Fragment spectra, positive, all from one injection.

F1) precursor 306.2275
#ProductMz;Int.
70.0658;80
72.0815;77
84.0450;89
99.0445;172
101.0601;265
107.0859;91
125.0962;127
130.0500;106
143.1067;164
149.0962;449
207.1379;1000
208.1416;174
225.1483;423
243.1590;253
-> C15H32NO5+; most likely C15H28O5 as [M+NH4]+. No structure assigned. It comes off at 2.3 min.
Peak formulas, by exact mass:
99.0445 C5H7O2+
101.0601 C5H9O2+
107.0859 C8H11+
125.0962 C8H13O+
143.1067 C8H15O2+
149.0962 C10H13O+
207.1379 C13H19O2+
225.1483 C13H21O3+
243.1590 C13H23O4+

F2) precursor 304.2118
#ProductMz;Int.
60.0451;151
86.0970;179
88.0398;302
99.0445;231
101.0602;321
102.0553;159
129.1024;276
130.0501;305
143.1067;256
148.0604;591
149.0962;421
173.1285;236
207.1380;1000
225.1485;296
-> Best ion formula, uncertain: C15H30NO5+. This scan alone may not settle the call. It comes off at 2.3 min.
Peak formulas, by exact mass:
99.0445 C5H7O2+
101.0602 C5H9O2+
143.1067 C8H15O2+
149.0962 C10H13O+
207.1380 C13H19O2+
225.1485 C13H21O3+

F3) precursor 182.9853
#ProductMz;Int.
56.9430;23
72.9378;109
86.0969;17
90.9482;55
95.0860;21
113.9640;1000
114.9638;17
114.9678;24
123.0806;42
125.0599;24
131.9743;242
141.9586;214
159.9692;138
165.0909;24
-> Likely inorganic or metal-containing ion. It comes off at 2.3 min.

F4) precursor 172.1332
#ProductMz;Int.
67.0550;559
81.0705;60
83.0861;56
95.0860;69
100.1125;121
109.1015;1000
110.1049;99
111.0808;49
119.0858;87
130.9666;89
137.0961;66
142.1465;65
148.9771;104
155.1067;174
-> C9H18NO2+; most likely C9H14O2 as [M+NH4]+. No structure assigned. It comes off at 2.3 min.
Peak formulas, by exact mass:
67.0550 C5H7+
81.0705 C6H9+
83.0861 C6H11+
95.0860 C7H11+
109.1015 C8H13+
111.0808 C7H11O+
119.0858 C9H11+
137.0961 C9H13O+
155.1067 C9H15O2+

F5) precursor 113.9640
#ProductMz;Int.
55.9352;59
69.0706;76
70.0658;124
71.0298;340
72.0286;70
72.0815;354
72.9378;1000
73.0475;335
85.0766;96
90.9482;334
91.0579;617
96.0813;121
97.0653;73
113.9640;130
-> Reads as iron adduct ion (FeC2H4NO+). This scan alone may not settle the call. It comes off at 2.4 min.

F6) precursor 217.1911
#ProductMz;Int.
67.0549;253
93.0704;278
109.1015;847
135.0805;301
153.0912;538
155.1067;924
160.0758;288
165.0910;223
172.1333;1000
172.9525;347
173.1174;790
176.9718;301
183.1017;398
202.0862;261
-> Best ion formula, uncertain: C11H25N2O2+. This ion alone may not settle the call. Much of the strong signal is not assigned to this ion. It comes off at 2.4 min.

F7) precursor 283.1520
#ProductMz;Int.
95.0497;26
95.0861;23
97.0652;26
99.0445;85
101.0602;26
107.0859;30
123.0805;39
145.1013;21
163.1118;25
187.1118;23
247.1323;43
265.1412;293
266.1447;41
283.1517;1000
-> C13H24NaO5+; most likely C13H24O5 as [M+Na]+. No structure assigned. This scan alone may not settle the call. It comes off at 2.5 min.
Peak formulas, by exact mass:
95.0497 C6H7O+
95.0861 C7H11+
97.0652 C6H9O+
99.0445 C5H7O2+
101.0602 C5H9O2+
107.0859 C8H11+
123.0805 C8H11O+
145.1013 C11H13+
163.1118 C11H15O+
187.1118 C13H15O+
265.1412 C13H22NaO4+
283.1517 C13H24NaO5+ precursor

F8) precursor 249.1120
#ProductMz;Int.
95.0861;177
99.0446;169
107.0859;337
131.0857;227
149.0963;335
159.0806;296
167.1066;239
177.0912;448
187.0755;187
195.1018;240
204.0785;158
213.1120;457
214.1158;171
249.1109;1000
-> Fragments with one fitting formula: 159.0806 C11H11O+, 149.0963 C10H13O+, 131.0857 C10H11+, 107.0859 C8H11+, 99.0446 C5H7O2+, 95.0861 C7H11+. It comes off at 2.5 min.

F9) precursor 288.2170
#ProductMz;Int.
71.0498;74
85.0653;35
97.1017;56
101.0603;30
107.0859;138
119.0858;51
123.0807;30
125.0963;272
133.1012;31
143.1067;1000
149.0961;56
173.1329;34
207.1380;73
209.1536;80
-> C15H30NO4+; most likely C15H26O4 as [M+NH4]+. No structure assigned. It comes off at 2.5 min.
Peak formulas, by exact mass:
71.0498 C4H7O+
97.1017 C7H13+
107.0859 C8H11+
119.0858 C9H11+
125.0963 C8H13O+
143.1067 C8H15O2+
149.0961 C10H13O+
207.1380 C13H19O2+
209.1536 C13H21O2+

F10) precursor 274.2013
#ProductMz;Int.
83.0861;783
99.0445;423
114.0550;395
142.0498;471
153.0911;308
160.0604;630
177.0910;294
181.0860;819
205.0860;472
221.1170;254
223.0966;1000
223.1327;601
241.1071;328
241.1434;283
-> C14H28NO4+; most likely C14H27NO4 as [M+H]+. No structure assigned. This scan alone may not settle the call. It comes off at 2.5 min.
Peak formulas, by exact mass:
83.0861 C6H11+
99.0445 C5H7O2+
114.0550 C5H8NO2+
142.0498 C6H8NO3+
160.0604 C6H10NO4+

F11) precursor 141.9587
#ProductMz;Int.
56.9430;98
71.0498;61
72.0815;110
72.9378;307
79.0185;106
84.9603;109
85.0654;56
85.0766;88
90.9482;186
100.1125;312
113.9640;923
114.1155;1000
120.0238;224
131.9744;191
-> Likely inorganic or metal-containing ion. It comes off at 2.5 min.

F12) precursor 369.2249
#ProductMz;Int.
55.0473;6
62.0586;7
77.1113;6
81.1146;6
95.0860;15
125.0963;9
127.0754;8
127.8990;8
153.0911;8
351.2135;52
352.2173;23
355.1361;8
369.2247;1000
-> Best ion formula, uncertain: C18H34NaO6+. It comes off at 2.6 min.

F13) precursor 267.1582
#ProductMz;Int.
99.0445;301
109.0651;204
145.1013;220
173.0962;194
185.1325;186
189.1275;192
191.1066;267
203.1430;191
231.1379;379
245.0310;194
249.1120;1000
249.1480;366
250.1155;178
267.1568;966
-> Precursor loses H2O to 249.1480, 2 H2O to 231.1379, CH2O2 + H2O to 203.1430. Fragments with one fitting formula: 145.1013 C11H13+, 109.0651 C7H9O+, 99.0445 C5H7O2+. It comes off at 2.7 min.

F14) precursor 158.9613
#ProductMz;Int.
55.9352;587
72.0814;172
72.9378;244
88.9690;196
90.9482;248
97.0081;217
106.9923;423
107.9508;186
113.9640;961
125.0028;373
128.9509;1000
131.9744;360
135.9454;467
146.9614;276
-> Likely inorganic or metal-containing ion. It comes off at 2.7 min.

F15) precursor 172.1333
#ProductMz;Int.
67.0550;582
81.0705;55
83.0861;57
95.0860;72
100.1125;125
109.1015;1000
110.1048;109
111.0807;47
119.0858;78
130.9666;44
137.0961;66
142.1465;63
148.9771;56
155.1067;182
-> C9H18NO2+; most likely C9H14O2 as [M+NH4]+. No structure assigned. It comes off at 2.7 min.
Peak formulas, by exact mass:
67.0550 C5H7+
81.0705 C6H9+
83.0861 C6H11+
95.0860 C7H11+
109.1015 C8H13+
111.0807 C7H11O+
119.0858 C9H11+
137.0961 C9H13O+
155.1067 C9H15O2+

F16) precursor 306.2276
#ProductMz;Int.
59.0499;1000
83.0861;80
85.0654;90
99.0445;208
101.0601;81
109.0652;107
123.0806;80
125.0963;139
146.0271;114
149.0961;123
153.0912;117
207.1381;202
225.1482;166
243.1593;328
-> Best ion formula, uncertain: C15H32NO5+. It comes off at 2.7 min.
Peak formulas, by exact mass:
59.0499 C3H7O+
83.0861 C6H11+
85.0654 C5H9O+
99.0445 C5H7O2+
101.0601 C5H9O2+
109.0652 C7H9O+
123.0806 C8H11O+
125.0963 C8H13O+
149.0961 C10H13O+
153.0912 C9H13O2+
207.1381 C13H19O2+
243.1593 C13H23O4+

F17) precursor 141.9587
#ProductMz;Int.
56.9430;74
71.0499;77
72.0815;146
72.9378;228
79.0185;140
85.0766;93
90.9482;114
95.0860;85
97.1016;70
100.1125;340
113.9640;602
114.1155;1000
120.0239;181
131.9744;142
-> Reads as iron adduct ion (FeC3H4NO2+). This scan alone may not settle the call. It comes off at 2.8 min.

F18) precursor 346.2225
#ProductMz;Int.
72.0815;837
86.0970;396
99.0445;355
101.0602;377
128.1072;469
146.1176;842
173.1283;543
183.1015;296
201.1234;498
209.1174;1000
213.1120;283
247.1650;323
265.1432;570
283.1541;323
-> Ion formula C17H32NO6+; adduct and structure open. This scan alone may not settle the call. It comes off at 2.8 min.
Peak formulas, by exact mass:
99.0445 C5H7O2+
101.0602 C5H9O2+
183.1015 C10H15O3+
213.1120 C11H17O4+
283.1541 C15H23O5+

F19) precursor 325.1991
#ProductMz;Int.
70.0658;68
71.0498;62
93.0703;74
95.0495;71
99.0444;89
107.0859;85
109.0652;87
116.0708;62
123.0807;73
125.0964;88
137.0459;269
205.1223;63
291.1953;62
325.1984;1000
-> Fragments with one fitting formula: 137.0459 C5H5N4O+, 125.0964 C8H13O+, 123.0807 C8H11O+, 116.0708 C5H10NO2+, 109.0652 C7H9O+, 107.0859 C8H11+, 99.0444 C5H7O2+, 95.0495 C6H7O+, 93.0703 C7H9+, 71.0498 C4H7O+. It comes off at 2.8 min.

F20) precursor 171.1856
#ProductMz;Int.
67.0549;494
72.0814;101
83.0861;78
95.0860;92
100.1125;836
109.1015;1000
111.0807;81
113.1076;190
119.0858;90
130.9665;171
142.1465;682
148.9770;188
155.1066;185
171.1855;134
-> C10H23N2+; most likely C10H22N2 as [M+H]+. No structure assigned. It comes off at 3.0 min.
Peak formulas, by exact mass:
67.0549 C5H7+
72.0814 C4H10N+
83.0861 C6H11+
100.1125 C6H14N+
113.1076 C6H13N2+
171.1855 C10H23N2+ precursor

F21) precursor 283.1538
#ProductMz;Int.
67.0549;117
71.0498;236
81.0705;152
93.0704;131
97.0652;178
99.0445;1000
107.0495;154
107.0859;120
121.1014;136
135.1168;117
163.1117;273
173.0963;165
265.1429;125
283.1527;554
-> Precursor loses H2O to 265.1429, C6H10O5 to 121.1014. Formula candidates: C15H23O5+ (72% of fragment height). If right, neutral C15H22O5, [M+H]+. Under C15H23O5+: assigned ions: 173.0963 C12H13O+, 163.1117 C11H15O+, 135.1168 C10H15+, 121.1014 C9H13+, 107.0859 C8H11+, 107.0495 C7H7O+, 99.0445 C5H7O2+, 97.0652 C6H9O+, 93.0704 C7H9+, 81.0705 C6H9+, 71.0498 C4H7O+, 67.0549 C5H7+. It comes off at 3.0 min.

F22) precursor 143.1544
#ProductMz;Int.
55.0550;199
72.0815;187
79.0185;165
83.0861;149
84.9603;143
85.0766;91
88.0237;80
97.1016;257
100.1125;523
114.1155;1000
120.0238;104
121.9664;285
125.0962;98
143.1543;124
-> C8H19N2+; most likely C8H18N2 as [M+H]+. No structure assigned. It comes off at 3.0 min.
Peak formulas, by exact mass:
55.0550 C4H7+
72.0815 C4H10N+
83.0861 C6H11+
85.0766 C4H9N2+
97.1016 C7H13+
100.1125 C6H14N+
143.1543 C8H19N2+ precursor

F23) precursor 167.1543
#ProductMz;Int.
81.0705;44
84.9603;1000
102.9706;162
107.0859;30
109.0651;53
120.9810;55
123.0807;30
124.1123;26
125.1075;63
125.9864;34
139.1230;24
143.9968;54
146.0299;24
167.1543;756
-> Best ion formula, uncertain: C10H19N2+. The call may need more than this one scan. Much of the strong signal is not assigned to this ion. It comes off at 3.1 min.

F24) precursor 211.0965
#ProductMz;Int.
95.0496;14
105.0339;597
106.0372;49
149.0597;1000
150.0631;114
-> Likely 2-(2-Hydroxyethoxy)ethyl benzoate, O=C(OCCOCCO)c1ccccc1 (C11H14O4, [M+H]+). It comes off at 3.2 min.
Candidates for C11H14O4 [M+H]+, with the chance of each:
2-(2-Hydroxyethoxy)ethyl benzoate, O=C(OCCOCCO)c1ccccc1 (76%)
something else (24%)
Peak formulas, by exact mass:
105.0339 C7H5O+ benzoyl
149.0597 C9H9O2+

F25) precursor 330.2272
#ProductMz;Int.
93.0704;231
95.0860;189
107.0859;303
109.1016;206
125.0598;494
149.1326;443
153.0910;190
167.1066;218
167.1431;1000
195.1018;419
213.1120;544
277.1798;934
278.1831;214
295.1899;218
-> C17H32NO5+; most likely C17H28O5 as [M+NH4]+. No structure assigned. It comes off at 3.2 min.
Peak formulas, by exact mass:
93.0704 C7H9+
95.0860 C7H11+
107.0859 C8H11+
109.1016 C8H13+
125.0598 C7H9O2+
149.1326 C11H17+
153.0910 C9H13O2+
167.1066 C10H15O2+
167.1431 C11H19O+
213.1120 C11H17O4+
277.1798 C17H25O3+

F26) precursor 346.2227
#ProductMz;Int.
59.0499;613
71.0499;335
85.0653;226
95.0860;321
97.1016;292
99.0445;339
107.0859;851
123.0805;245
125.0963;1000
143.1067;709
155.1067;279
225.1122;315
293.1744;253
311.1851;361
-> C17H32NO6+; most likely C17H28O6 as [M+NH4]+. No structure assigned. It comes off at 3.3 min.
Peak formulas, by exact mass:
59.0499 C3H7O+
71.0499 C4H7O+
85.0653 C5H9O+
95.0860 C7H11+
97.1016 C7H13+
99.0445 C5H7O2+
107.0859 C8H11+
123.0805 C8H11O+
125.0963 C8H13O+
143.1067 C8H15O2+
155.1067 C9H15O2+

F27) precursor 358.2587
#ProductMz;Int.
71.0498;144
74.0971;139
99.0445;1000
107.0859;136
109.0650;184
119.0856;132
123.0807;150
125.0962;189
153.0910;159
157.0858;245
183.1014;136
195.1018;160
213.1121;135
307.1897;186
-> C19H36NO5+; most likely C19H32O5 as [M+NH4]+. No structure assigned. It comes off at 3.3 min.
Peak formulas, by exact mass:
71.0498 C4H7O+
99.0445 C5H7O2+
107.0859 C8H11+
109.0650 C7H9O+
119.0856 C9H11+
123.0807 C8H11O+
125.0962 C8H13O+
153.0910 C9H13O2+
157.0858 C8H13O3+
183.1014 C10H15O3+
195.1018 C11H15O3+
213.1121 C11H17O4+

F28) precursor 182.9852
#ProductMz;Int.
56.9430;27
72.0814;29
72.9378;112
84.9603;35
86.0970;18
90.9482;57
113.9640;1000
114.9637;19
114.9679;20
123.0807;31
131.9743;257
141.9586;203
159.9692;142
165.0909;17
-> Likely inorganic or metal-containing ion. It comes off at 3.3 min.

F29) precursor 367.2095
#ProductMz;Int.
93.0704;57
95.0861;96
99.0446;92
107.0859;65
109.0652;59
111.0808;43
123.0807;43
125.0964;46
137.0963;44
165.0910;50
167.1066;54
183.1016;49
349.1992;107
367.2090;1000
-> Best ion formula, uncertain: C18H32NaO6+. This scan alone may not settle the call. It comes off at 3.3 min.
Peak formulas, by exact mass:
93.0704 C7H9+
95.0861 C7H11+
99.0446 C5H7O2+
107.0859 C8H11+
109.0652 C7H9O+
111.0808 C7H11O+
123.0807 C8H11O+
125.0964 C8H13O+
137.0963 C9H13O+
165.0910 C10H13O2+
167.1066 C10H15O2+
183.1016 C10H15O3+
349.1992 C18H30NaO5+
367.2090 C18H32NaO6+ precursor

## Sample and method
Organism: Homo sapiens
Acquired on: Q Exactive
Study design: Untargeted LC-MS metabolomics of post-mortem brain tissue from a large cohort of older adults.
Sample: material: brain tissue
Study: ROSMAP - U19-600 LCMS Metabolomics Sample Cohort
Keywords: brain
Repository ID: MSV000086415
